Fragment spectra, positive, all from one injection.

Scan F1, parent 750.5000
# DOMINANT [above 60% of base peak]
73.029 [C3H5O2+]
# MAJOR [25-60%]
71.086 [C5H11+] 89.060
# MINOR [5-25%]
57.070 [C4H9+] 67.055 [C5H7+] 81.070 [C6H9+] 85.102 [C6H13+] 87.044 [C4H7O2+] 93.070 [C7H9+] 95.085 [C7H11+] 107.085 [C8H11+] 109.065 [C7H9O+] 109.101 [C8H13+] 111.082 [C7H11O+] 119.087 [C9H11+] 121.065 [C8H9O+] 123.082 125.096 133.086 133.103 135.082 147.081 [C10H11O+] 149.098 227.131 247.205 [C17H27O+] 283.018 291.236 447.347 [C28H47O4+]
ID: Best ion formula, uncertain: C42H73NO8P+. A better scan would help confirm this. Confidence 0.71. It comes off at 328 s.

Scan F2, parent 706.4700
# DOMINANT [above 60% of base peak]
73.029 [C3H5O2+]
# MAJOR [25-60%]
71.086 [C5H11+] 89.060 [C4H9O2+]
# MINOR [5-25%]
57.070 [C4H9+] 67.054 [C5H7+] 81.070 [C6H9+] 83.086 [C6H11+] 85.101 [C6H13+] 87.044 [C4H7O2+] 93.070 [C7H9+] 95.085 [C7H11+] 97.101 [C7H13+] 107.085 [C8H11+] 109.101 [C8H13+] 121.065 [C8H9O+] 121.101 125.096 133.086 [C6H13O3+] 149.098 163.111 [C11H15O+] 165.091 [C10H13O2+] 184.076 [C12H10NO+] 189.112 [C9H17O4+] 205.107 [C9H17O5+] 227.131 247.205 [C17H27O+] 291.236 447.346
ID: Ion C36H68NO12+, likely [M+NH4]+ of C36H64O12; structure open. A better scan would help confirm this. Confidence 0.85. It comes off at 328 s.
Ranked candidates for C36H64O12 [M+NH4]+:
  CCCCCCCCCc1ccc(OCCOCCOCCOCCOCCOCCOCCOCCOCCOCCOC=O)cc1 (in silico), p=12%
  CCCCCCCCCc1ccc(OCCOCCOCCOCCOCCOCCOCCOCCOCCOCC(=O)OC)cc1, p=6%
  CCCCCCCCCc1ccc(OCCOCCOCCOCCOCCOCCOCCOCCOCCOCCC(=O)O)cc1, p=6%
  not listed, p=76%

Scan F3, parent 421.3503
# DOMINANT [above 60% of base peak]
89.060 180.990
# MAJOR [25-60%]
57.070 [C4H9+] 71.086 [C5H11+] 85.101 [C6H13+] 95.085 [C7H11+] 133.086
# MINOR [5-25%]
67.054 [C5H7+] 69.070 [C5H9+] 81.070 [C6H9+] 83.086 [C6H11+] 93.070 [C7H9+] 95.049 [C6H7O+] 97.065 [C6H9O+] 97.101 [C7H13+] 99.080 [C6H11O+] 107.085 [C8H11+] 109.066 [C7H9O+] 109.101 [C8H13+] 121.101 123.080 125.061 133.103 135.117 [C10H15+] 152.995 162.979 237.055 239.148 [C10H23O6+]
ID: Ion C23H49O6+, likely [M+H]+ of C23H48O6; structure open. Likely class: Organooxygen compounds. A better scan would help confirm this. Confidence 0.91. It comes off at 328 s.
Ranked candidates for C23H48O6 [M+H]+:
  2-[2-[2-[2-(2-tridecoxyethoxy)ethoxy]ethoxy]ethoxy]ethanol, CCCCCCCCCCCCCOCCOCCOCCOCCOCCO, p=30%
  not listed, p=70%

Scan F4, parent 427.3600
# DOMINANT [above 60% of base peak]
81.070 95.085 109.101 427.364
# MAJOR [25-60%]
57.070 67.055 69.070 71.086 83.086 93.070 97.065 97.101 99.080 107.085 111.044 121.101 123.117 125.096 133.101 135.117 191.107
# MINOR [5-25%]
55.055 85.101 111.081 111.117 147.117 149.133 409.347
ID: Candidate ion formulas, none certain: C29H47O2+ (score 0.60, explains 100%); C26H51O2S+ (score 0.09, explains 100%). Under C29H47O2+: fragments: 409.347 C29H45O+, 191.107 C12H15O2+, 149.133 C11H17+, 147.117 C11H15+, 135.117 C10H15+, 133.101 C10H13+, 123.117 C9H15+, 111.117 C8H15+, 111.081 C7H11O+, 111.044 C6H7O2+, 109.101 C8H13+, 107.085 C8H11+, 99.080 C6H11O+, 97.101 C7H13+, 97.065 C6H9O+, 95.085 C7H11+, 93.070 C7H9+, 85.101 C6H13+, 83.086 C6H11+, 81.070 C6H9+, 71.086 C5H11+, 69.070 C5H9+, 67.055 C5H7+, 57.070 C4H9+, 55.055 C4H7+. It comes off at 328 s.

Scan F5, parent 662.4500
# DOMINANT [above 60% of base peak]
73.029 [C3H5O2+]
# MAJOR [25-60%]
71.086 [C5H11+] 89.060 [C4H9O2+]
# MINOR [5-25%]
57.070 [C4H9+] 81.070 [C6H9+] 83.086 [C6H11+] 85.101 [C6H13+] 87.044 [C4H7O2+] 93.070 [C7H9+] 95.085 [C7H11+] 97.101 [C7H13+] 107.085 [C8H11+] 109.101 [C8H13+] 121.065 [C8H9O+] 121.102 125.096 133.086 [C6H13O3+] 135.080 147.080 [C10H11O+] 147.117 [C11H15+] 149.096 163.111 [C11H15O+] 165.091 [C10H13O2+] 227.127 [C12H19O4+] 247.206 [C17H27O+] 291.231 [C19H31O2+] 447.347 662.449 [C34H64NO11+ (precursor)]
ID: Ion C34H64NO11+, likely [M+NH4]+ of C34H60O11; structure open. Confidence 0.80. It comes off at 328 s.

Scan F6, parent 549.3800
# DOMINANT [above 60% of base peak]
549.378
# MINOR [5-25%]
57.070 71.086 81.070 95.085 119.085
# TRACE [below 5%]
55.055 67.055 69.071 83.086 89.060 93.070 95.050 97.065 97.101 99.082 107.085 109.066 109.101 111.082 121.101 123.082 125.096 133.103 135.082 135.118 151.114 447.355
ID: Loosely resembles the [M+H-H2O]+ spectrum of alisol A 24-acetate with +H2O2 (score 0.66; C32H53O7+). Candidate ion formulas, none certain: C32H53O7+ (score 0.28, explains 92%). Small ions: 135.118 C10H15+, 119.085 C9H11+, 111.082 C7H11O+, 109.101 C8H13+, 109.066 C7H9O+, 107.085 C8H11+, 99.082 C6H11O+, 97.101 C7H13+, 95.085 C7H11+, 93.070 C7H9+, 89.060 C4H9O2+, 83.086 C6H11+, 81.070 C6H9+, 71.086 C5H11+, 69.071 C5H9+, 67.055 C5H7+, 57.070 C4H9+, 55.055 C4H7+. Commonly read as 89.060 (polyethylene glycol unit), though other structures fit. It comes off at 329 s.

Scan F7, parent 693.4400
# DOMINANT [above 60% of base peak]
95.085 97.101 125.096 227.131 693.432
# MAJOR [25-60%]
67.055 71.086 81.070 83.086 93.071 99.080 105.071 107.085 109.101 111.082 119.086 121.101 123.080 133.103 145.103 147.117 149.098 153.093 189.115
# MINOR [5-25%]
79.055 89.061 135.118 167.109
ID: Small ions: 147.117 C11H15+, 119.086 C9H11+, 111.082 C7H11O+, 109.101 C8H13+, 107.085 C8H11+, 97.101 C7H13+, 95.085 C7H11+, 93.071 C7H9+, 89.061 C4H9O2+, 83.086 C6H11+, 81.070 C6H9+, 79.055 C6H7+, 71.086 C5H11+, 67.055 C5H7+. Commonly read as 89.061 (polyethylene glycol unit), though other structures fit. It comes off at 329 s.

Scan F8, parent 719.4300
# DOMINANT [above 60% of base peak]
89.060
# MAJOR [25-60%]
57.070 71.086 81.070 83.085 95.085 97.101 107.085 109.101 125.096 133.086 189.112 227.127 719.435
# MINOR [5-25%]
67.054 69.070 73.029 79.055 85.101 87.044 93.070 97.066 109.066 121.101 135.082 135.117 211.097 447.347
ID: Small ions: 135.117 C10H15+, 109.101 C8H13+, 109.066 C7H9O+, 107.085 C8H11+, 97.101 C7H13+, 95.085 C7H11+, 93.070 C7H9+, 89.060 C4H9O2+, 87.044 C4H7O2+, 85.101 C6H13+, 83.085 C6H11+, 81.070 C6H9+, 79.055 C6H7+, 73.029 C3H5O2+, 71.086 C5H11+, 69.070 C5H9+, 67.054 C5H7+, 57.070 C4H9+. Commonly read as 89.060 (polyethylene glycol unit), though other structures fit. It comes off at 329 s.

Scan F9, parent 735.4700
# DOMINANT [above 60% of base peak]
735.467 [C39H68NaO11+ (precursor)]
# MAJOR [25-60%]
57.071 [C4H9+] 67.055 [C5H7+] 71.086 [C5H11+] 81.070 [C6H9+] 83.086 [C6H11+] 93.071 [C7H9+] 95.050 [C6H7O+] 95.085 [C7H11+] 97.102 [C7H13+] 107.085 [C8H11+] 109.065 [C7H9O+] 109.101 [C8H13+] 121.103 123.082 125.096 133.103 135.118 149.098 163.114 189.115 211.097 [C11H15O4+] 227.131 311.085
# MINOR [5-25%]
69.071 [C5H9+] 97.066 [C6H9O+] 135.082 151.114
ID: Best ion formula, uncertain: C39H68NaO11+. It comes off at 329 s.

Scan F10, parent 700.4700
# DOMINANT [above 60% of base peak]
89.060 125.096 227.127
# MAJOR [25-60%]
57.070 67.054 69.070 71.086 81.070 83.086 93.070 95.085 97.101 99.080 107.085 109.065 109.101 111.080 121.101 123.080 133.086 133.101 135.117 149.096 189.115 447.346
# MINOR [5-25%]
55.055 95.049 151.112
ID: Small ions: 135.117 C10H15+, 133.101 C10H13+, 109.101 C8H13+, 107.085 C8H11+, 97.101 C7H13+, 95.085 C7H11+, 93.070 C7H9+, 89.060 C4H9O2+, 83.086 C6H11+, 81.070 C6H9+, 71.086 C5H11+, 69.070 C5H9+, 67.054 C5H7+, 57.070 C4H9+, 55.055 C4H7+. Commonly read as 89.060 (polyethylene glycol unit), though other structures fit. It comes off at 330 s.

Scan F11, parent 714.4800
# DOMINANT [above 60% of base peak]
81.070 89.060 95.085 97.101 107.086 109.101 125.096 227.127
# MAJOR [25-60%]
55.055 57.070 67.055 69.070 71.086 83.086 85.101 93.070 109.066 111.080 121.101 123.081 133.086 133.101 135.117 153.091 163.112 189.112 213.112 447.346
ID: Small ions: 135.117 C10H15+, 133.101 C10H13+, 109.101 C8H13+, 109.066 C7H9O+, 107.086 C8H11+, 97.101 C7H13+, 95.085 C7H11+, 93.070 C7H9+, 89.060 C4H9O2+, 85.101 C6H13+, 83.086 C6H11+, 81.070 C6H9+, 71.086 C5H11+, 69.070 C5H9+, 67.055 C5H7+, 57.070 C4H9+, 55.055 C4H7+. Commonly read as 89.060 (polyethylene glycol unit), though other structures fit. It comes off at 330 s.

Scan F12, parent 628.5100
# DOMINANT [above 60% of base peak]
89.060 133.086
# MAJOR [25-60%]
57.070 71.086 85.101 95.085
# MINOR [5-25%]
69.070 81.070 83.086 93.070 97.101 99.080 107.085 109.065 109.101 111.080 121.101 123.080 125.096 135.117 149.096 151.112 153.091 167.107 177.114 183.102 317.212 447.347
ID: Small ions: 135.117 C10H15+, 109.101 C8H13+, 107.085 C8H11+, 97.101 C7H13+, 95.085 C7H11+, 93.070 C7H9+, 89.060 C4H9O2+, 85.101 C6H13+, 83.086 C6H11+, 81.070 C6H9+, 71.086 C5H11+, 69.070 C5H9+, 57.070 C4H9+. Commonly read as 89.060 (polyethylene glycol unit), though other structures fit. It comes off at 330 s.

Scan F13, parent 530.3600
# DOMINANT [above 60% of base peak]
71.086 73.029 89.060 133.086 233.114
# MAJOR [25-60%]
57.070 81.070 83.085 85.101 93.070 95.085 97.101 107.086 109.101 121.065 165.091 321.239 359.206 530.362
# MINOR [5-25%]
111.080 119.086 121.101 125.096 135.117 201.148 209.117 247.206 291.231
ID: Small ions: 135.117 C10H15+, 119.086 C9H11+, 109.101 C8H13+, 107.086 C8H11+, 97.101 C7H13+, 95.085 C7H11+, 93.070 C7H9+, 89.060 C4H9O2+, 85.101 C6H13+, 83.085 C6H11+, 81.070 C6H9+, 73.029 C3H5O2+, 71.086 C5H11+, 57.070 C4H9+. Commonly read as 89.060 (polyethylene glycol unit), though other structures fit. It comes off at 330 s.

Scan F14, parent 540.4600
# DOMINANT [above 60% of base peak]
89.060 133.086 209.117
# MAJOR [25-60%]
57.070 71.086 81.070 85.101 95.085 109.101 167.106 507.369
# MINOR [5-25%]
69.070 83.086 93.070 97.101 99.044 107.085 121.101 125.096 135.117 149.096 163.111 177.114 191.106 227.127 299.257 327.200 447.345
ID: Small ions: 135.117 C10H15+, 109.101 C8H13+, 107.085 C8H11+, 97.101 C7H13+, 95.085 C7H11+, 93.070 C7H9+, 89.060 C4H9O2+, 85.101 C6H13+, 83.086 C6H11+, 81.070 C6H9+, 71.086 C5H11+, 69.070 C5H9+, 57.070 C4H9+. Commonly read as 89.060 (polyethylene glycol unit), though other structures fit. It comes off at 330 s.

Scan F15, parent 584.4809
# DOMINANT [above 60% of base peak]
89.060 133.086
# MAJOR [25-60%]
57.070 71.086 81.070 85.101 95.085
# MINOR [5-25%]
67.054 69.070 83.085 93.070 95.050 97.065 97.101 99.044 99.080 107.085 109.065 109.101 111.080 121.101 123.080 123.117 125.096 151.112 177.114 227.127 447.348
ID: Small ions: 123.117 C9H15+, 109.101 C8H13+, 107.085 C8H11+, 97.101 C7H13+, 95.085 C7H11+, 93.070 C7H9+, 89.060 C4H9O2+, 85.101 C6H13+, 83.085 C6H11+, 81.070 C6H9+, 71.086 C5H11+, 69.070 C5H9+, 67.054 C5H7+, 57.070 C4H9+. Commonly read as 89.060 (polyethylene glycol unit), though other structures fit. It comes off at 331 s.

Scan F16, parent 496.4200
# DOMINANT [above 60% of base peak]
71.086 [C5H11+] 89.060 133.086
# MAJOR [25-60%]
57.070 [C4H9+] 85.101 [C6H13+]
# MINOR [5-25%]
67.054 [C5H7+] 69.070 [C5H9+] 81.070 [C6H9+] 83.085 [C6H11+] 93.070 [C7H9+] 95.049 [C6H7O+] 95.085 [C7H11+] 97.065 [C6H9O+] 97.101 [C7H13+] 99.044 [C5H7O2+] 99.080 [C6H11O+] 107.086 [C8H11+] 109.065 [C7H9O+] 109.101 [C8H13+] 111.081 [C7H11O+] 119.087 [C9H11+] 121.101 133.103 177.112 179.106 [C11H15O2+] 283.174 [C12H27O7+] 447.347 479.395 [C26H55O7+ loss of NH3]
ID: Tentatively 3,6,9,12,15,18-Hexaoxadotriacontan-1-ol, CCCCCCCCCCCCCCOCCOCCOCCOCCOCCOCCO or a related isomer (C26H54O7, [M+NH4]+). Confidence 0.64. It comes off at 331 s.
Ranked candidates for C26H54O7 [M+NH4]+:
  3,6,9,12,15,18-Hexaoxadotriacontan-1-ol, CCCCCCCCCCCCCCOCCOCCOCCOCCOCCOCCO, p=64%
  not listed, p=36%

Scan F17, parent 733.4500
# DOMINANT [above 60% of base peak]
125.096 227.127 [C12H19O4+] 733.453 [C39H66NaO11+ (precursor)]
# MAJOR [25-60%]
67.054 [C5H7+] 81.070 [C6H9+] 93.070 [C7H9+] 95.085 [C7H11+] 97.101 [C7H13+] 107.086 [C8H11+] 109.101 [C8H13+] 189.113 [C9H17O4+] 211.094 [C9H16NaO4+] 319.223 [C18H32NaO3+]
# MINOR [5-25%]
55.055 [C4H7+] 57.071 [C4H9+] 71.086 [C5H11+] 79.055 [C6H7+] 83.086 [C6H11+] 89.060 95.050 [C6H7O+] 97.065 [C6H9O+] 99.080 [C6H11O+] 109.066 [C7H9O+] 123.082 135.082 149.098 153.093 184.076
ID: Best ion formula, uncertain: C39H66NaO11+. It comes off at 331 s.

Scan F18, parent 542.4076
# DOMINANT [above 60% of base peak]
209.117 [C12H17O3+]
# MAJOR [25-60%]
81.070 [C6H9+] 95.085 [C7H11+] 167.106 [C10H15O2+] 191.106 [C12H15O2+] 507.368 [C30H51O6+ loss of H2O + NH3]
# MINOR [5-25%]
57.070 [C4H9+] 67.054 [C5H7+] 69.070 [C5H9+] 71.086 [C5H11+] 83.086 [C6H11+] 89.060 93.070 [C7H9+] 97.101 [C7H13+] 99.044 [C5H7O2+] 99.080 [C6H11O+] 101.060 [C5H9O2+] 107.085 [C8H11+] 109.101 [C8H13+] 121.101 125.096 135.117 [C10H15+] 149.096 163.111 [C11H15O+] 210.120 227.127 [C12H19O4+] 299.257 [C18H35O3+] 508.372
ID: Best ion formula, uncertain: C30H56NO7+. The call may need more than this one scan. Confidence 0.57. It comes off at 331 s.
Ranked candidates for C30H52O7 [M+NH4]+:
  C=C(C)C(=O)OCCOCCOCCOCCOC(=O)CCCCCCCC=CCC=CCCCCC (in silico), p=11%
  not listed, p=89%

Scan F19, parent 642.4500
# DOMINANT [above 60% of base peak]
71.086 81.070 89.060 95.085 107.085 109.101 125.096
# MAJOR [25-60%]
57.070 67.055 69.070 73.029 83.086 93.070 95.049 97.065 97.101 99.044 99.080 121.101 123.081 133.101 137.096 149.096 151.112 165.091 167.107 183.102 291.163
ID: Candidate ion formulas, none certain: C35H65NO7P+ (score 0.23, explains 100%). Small ions: 133.101 C10H13+, 109.101 C8H13+, 107.085 C8H11+, 97.101 C7H13+, 95.085 C7H11+, 93.070 C7H9+, 89.060 C4H9O2+, 83.086 C6H11+, 81.070 C6H9+, 73.029 C3H5O2+, 71.086 C5H11+, 69.070 C5H9+, 67.055 C5H7+, 57.070 C4H9+. Commonly read as 89.060 (polyethylene glycol unit), though other structures fit. It comes off at 332 s.

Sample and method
Species: Homo sapiens
MS platform: Q Exactive
Preparation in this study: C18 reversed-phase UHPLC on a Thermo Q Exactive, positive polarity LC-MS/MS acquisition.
Method: C18 RP-UHPLC, positive mode, Q Exactive
Material: feces
Project: ONR HumanStudy
Accession: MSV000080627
